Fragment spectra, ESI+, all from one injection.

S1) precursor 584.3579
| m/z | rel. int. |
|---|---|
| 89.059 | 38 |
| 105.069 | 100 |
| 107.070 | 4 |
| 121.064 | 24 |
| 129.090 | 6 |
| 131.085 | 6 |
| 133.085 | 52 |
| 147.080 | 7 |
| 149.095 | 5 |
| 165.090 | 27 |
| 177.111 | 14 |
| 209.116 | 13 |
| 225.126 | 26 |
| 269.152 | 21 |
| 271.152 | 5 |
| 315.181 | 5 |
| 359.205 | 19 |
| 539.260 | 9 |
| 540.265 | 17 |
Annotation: Formula candidates: C34H50NO7+ (score 0.76, explains 88%). If C34H50NO7+: fragments: 359.205 C18H31O7+, 269.152 C18H21O2+, 225.126 C16H17O+, 209.116 C12H17O3+, 165.090 C10H13O2+, 149.095 C10H13O+, 147.080 C10H11O+, 131.085 C10H11+, 129.090 C7H13O2+, 121.064 C8H9O+, 107.070 C4H11O3+, 105.069 C8H9+. Retention 586 s.

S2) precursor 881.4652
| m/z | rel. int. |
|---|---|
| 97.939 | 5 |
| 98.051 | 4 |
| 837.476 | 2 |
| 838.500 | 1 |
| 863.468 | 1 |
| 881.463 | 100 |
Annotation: The ion is C47H70NaO14+. Another ion of the same compound would help confirm this. Retention 590 s.

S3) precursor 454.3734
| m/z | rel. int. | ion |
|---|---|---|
| 71.086 | 24 | C5H11+ |
| 71.943 | 11 |  |
| 89.059 | 100 | C4H9O2+ |
| 90.098 | 9 |  |
| 130.087 | 10 |  |
| 133.086 | 89 | C6H13O3+ |
| 152.036 | 9 |  |
| 158.035 | 9 |  |
| 177.113 | 25 |  |
| 213.791 | 9 |  |
| 278.942 | 10 |  |
| 283.176 | 27 |  |
| 355.230 | 17 |  |
| 365.776 | 12 |  |
| 366.254 | 11 |  |
Annotation: C23H52NO7+; most likely C23H48O7 as [M+NH4]+. No structure assigned. A better scan would help confirm this. Estimated probability 0.72. Retention 597 s.
Structure candidates for C23H48O7 [M+NH4]+, most likely first: 26% CCCCCCCCCCCOCCOCCOCCOCCOCCOCCO | 74% none of these

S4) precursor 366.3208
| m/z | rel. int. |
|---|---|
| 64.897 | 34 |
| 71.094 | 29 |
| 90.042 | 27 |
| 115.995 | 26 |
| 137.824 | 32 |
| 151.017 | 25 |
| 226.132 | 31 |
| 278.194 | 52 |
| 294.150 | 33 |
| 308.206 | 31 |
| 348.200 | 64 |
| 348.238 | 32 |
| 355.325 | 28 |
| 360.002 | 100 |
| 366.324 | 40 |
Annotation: The ion is C19H44NO5+. A better scan would help confirm this. Retention 598 s.

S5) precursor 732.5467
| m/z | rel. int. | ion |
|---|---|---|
| 87.043 | 9 | C4H7O2+ |
| 89.059 | 88 | C4H9O2+ |
| 107.070 | 13 | C4H11O3+ |
| 130.085 | 5 |  |
| 131.069 | 7 | C6H11O3+ |
| 133.085 | 100 | C6H13O3+ |
| 177.112 | 23 | C8H17O4+ |
Annotation: C36H78NO13+; most likely C36H74O13 as [M+NH4]+. No structure assigned. Likely class: Organooxygen compounds. Estimated probability 0.77. Retention 589 s.
Structure candidates for C36H74O13 [M+NH4]+, most likely first: 50% CCCCCCCCCCCCOCCOCCOCCOCCOCCOCCOCCOCCOCCOCCOCCOCCO | 50% none of these

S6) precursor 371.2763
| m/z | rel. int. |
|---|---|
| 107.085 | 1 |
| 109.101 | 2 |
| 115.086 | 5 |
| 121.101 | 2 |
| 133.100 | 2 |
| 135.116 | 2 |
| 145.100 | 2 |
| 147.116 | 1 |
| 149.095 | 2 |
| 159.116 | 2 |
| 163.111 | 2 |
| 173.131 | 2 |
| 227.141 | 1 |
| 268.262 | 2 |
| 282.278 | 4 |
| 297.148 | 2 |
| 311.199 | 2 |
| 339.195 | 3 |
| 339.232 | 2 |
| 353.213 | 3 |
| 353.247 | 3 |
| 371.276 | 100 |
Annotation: The ion is C19H40NaO5+. Another ion of the same compound would help confirm this. Retention 599 s.

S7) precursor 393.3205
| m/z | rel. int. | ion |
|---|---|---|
| 57.070 | 8 | C4H9+ |
| 71.085 | 14 | C5H11+ |
| 85.101 | 19 | C6H13+ |
| 89.059 | 100 |  |
| 107.070 | 11 | C4H11O3+ |
| 130.086 | 7 |  |
| 133.085 | 68 |  |
| 151.096 | 8 | C6H15O4+ |
| 177.112 | 10 |  |
| 195.123 | 6 | C8H19O5+ |
| 239.148 | 11 | C10H23O6+ |
| 393.317 | 8 | precursor |
Annotation: [M+H]+ of C21H44O6; a weak lead is 2-[2-[2-[2-(2-undecoxyethoxy)ethoxy]ethoxy]ethoxy]ethanol, CCCCCCCCCCCOCCOCCOCCOCCOCCO or something close to it. Likely class: Organooxygen compounds. Estimated probability 0.50. Retention 597 s.
Structure candidates for C21H44O6 [M+H]+, most likely first: 50% 2-[2-[2-[2-(2-undecoxyethoxy)ethoxy]ethoxy]ethoxy]ethanol, CCCCCCCCCCCOCCOCCOCCOCCOCCO | 4% CCCCCCCCC(C)COCCOCCOCCOCCOCCO | 3% CCCCCCCC(C)CCOCCOCCOCCOCCOCCO | 3% CCCCCCC(C)CCCOCCOCCOCCOCCOCCO | 40% none of these

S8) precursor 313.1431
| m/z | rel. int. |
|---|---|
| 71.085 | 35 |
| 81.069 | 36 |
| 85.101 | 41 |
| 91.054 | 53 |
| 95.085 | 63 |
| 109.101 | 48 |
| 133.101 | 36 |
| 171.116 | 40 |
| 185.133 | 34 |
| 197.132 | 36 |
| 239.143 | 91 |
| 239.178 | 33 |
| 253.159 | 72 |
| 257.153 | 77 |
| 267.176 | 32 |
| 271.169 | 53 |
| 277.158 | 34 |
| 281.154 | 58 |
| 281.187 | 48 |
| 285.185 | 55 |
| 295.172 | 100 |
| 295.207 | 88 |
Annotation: The ion is C19H21O4+. Retention 588 s.

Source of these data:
Source given for the study: environmental samples
Mass spectrometer: LTQ Orbitrap Elite
Preparation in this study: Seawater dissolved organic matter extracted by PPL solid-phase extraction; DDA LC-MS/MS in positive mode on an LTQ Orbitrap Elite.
Setting: coastal pier, diel sampling
Extract: PPL solid-phase extraction
Method: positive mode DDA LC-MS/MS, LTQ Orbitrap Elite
Material: seawater dissolved organic matter
Project: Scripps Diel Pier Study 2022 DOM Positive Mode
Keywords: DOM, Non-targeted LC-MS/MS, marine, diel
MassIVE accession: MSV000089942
